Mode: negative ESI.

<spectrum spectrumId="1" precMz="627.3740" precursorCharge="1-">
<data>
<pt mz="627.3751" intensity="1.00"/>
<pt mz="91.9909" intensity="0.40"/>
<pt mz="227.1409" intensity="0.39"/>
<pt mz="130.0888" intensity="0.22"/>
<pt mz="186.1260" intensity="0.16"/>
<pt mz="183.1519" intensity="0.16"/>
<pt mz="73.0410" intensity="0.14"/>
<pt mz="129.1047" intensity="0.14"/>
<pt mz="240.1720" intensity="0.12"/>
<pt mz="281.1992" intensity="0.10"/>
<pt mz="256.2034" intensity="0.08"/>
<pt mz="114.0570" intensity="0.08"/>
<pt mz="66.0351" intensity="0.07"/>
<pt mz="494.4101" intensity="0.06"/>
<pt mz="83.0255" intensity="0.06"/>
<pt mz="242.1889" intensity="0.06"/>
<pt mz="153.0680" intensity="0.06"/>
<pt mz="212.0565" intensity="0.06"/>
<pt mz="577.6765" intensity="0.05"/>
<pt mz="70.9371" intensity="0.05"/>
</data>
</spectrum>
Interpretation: Low-mass fragments fit 83.0255 C3H3N2O-, 73.0410 C2H5N2O-, 66.0351 C4H4N-. Retention 8.3 min. Collision energy 53.

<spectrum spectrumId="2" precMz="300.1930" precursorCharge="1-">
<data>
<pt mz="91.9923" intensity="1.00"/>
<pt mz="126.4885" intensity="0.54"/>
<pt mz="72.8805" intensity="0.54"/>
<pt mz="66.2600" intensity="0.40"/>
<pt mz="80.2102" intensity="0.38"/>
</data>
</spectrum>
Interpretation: Ion formula C14H26N3O4-; adduct and structure open. This scan alone may not settle the call. Some main peaks are unassigned, so the spectrum may be mixed. Retention 8.3 min. Collision energy 53.

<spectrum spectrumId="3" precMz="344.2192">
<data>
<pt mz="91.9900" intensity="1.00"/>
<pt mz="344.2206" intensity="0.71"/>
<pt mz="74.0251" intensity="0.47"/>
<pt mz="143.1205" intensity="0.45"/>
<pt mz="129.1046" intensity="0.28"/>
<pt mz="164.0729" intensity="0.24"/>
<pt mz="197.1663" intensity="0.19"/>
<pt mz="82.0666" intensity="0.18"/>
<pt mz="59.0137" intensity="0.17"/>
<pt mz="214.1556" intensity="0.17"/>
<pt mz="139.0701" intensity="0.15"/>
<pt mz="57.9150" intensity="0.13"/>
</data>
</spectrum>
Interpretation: Low-mass fragments fit 82.0666 C5H8N-, 74.0251 C2H4NO2-, 59.0137 C2H3O2-. Often a marker: 74.0251 (glycinate); isomers are possible. Retention 8.3 min. Collision energy 53.

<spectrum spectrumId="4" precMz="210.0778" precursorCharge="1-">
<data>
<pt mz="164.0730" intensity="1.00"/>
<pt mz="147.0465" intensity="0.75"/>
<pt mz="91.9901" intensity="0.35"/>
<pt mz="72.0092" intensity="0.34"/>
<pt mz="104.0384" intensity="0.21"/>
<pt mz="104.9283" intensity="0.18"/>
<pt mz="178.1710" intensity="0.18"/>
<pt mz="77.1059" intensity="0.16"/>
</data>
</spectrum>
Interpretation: Neutral losses: CH2O2 to 164.0730. Low-mass fragments fit 72.0092 C2H2NO2-. Retention 8.3 min. Collision energy 53.

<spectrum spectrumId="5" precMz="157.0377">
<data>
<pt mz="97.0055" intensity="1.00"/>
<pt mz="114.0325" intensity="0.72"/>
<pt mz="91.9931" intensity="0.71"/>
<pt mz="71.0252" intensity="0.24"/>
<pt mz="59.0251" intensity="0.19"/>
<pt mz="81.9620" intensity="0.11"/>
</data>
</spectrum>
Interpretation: Ion formula probably C4H5N4O3-. Some main peaks are unassigned, so the spectrum may be mixed. Retention 8.4 min. Collision energy 53.

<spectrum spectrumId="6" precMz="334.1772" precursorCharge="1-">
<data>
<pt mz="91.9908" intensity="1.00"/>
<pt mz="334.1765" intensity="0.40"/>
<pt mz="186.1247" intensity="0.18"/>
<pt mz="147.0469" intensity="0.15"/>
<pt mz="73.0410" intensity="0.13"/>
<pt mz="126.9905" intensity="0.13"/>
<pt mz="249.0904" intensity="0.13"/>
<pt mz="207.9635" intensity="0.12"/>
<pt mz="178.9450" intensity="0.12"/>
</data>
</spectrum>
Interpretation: Tentative formulas, best first: C17H24N3O4- (60% of fragment height). The first would be C17H25N3O4 as [M-H]-. Assuming C17H24N3O4-: fragments: 186.1247 C8H16N3O2-, 73.0410 C2H5N2O-. Retention 8.4 min. Collision energy 53.

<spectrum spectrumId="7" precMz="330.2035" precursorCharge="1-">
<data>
<pt mz="91.9913" intensity="1.00"/>
<pt mz="330.2032" intensity="0.83" ann="precursor"/>
<pt mz="185.1675" intensity="0.55"/>
<pt mz="130.0884" intensity="0.53" ann="C6H12NO2-"/>
<pt mz="199.1828" intensity="0.44" ann="C11H23N2O-"/>
<pt mz="73.0408" intensity="0.36" ann="C2H5N2O-"/>
<pt mz="55.9534" intensity="0.28"/>
<pt mz="55.0404" intensity="0.28"/>
<pt mz="60.0176" intensity="0.27"/>
</data>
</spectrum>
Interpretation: Ion formula probably C15H28N3O5-. This scan alone may not settle the call. Retention 8.4 min. Collision energy 53.
Candidates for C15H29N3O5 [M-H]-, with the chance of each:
  11% Ser-Ile-Leu, CCC(C)C(NC(=O)C(N)CO)C(=O)NC(CC(C)C)C(=O)O
  6% Ser-Ile-Ile, CCC(C)C(NC(=O)C(NC(=O)C(N)CO)C(C)CC)C(=O)O
  5% Thr-Val-Leu, CC(C)CC(NC(=O)C(NC(=O)C(N)C(C)O)C(C)C)C(=O)O
  5% Ser-Leu-Leu, CC(C)CC(NC(=O)C(CC(C)C)NC(=O)C(N)CO)C(=O)O
  4% Ile-Ser-Ile, CCC(C)C(N)C(=O)NC(CO)C(=O)NC(C(=O)O)C(C)CC
  69% something else

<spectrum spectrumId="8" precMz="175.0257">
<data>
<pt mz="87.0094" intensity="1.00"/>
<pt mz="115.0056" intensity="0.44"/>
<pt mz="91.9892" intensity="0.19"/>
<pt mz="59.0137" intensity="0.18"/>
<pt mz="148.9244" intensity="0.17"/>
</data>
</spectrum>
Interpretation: The ion at 87.0094 would be the monomer if this is a proton-bound dimer. Neutral losses: C2H4O2 to 115.0056. Low-mass fragments fit 59.0137 C2H3O2-. Retention 8.4 min. Collision energy 53.

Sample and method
Mass spectrometer: Thermo Q Exactive Orbitrap
Run type: pooled QC
Sample: sample source: Quality Control; treatment group: Quality Control; material: Duodenum
Title: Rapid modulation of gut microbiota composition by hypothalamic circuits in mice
